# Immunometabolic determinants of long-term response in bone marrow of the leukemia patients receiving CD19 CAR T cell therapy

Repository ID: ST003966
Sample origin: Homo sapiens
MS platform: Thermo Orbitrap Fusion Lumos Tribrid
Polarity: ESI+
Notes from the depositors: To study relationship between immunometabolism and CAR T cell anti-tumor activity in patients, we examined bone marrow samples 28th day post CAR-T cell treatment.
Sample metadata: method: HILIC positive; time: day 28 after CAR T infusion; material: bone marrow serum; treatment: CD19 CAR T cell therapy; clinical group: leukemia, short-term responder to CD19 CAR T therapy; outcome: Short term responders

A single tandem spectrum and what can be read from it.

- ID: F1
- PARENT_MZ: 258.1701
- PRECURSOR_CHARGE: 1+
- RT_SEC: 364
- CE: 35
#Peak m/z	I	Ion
55.017	8	C3H3O+
85.028	100	C4H5O2+
113.122	9
124.898	11
136.006	8
159.893	8
168.071	8
Result: Best ion formula, uncertain: C13H24NO4+.
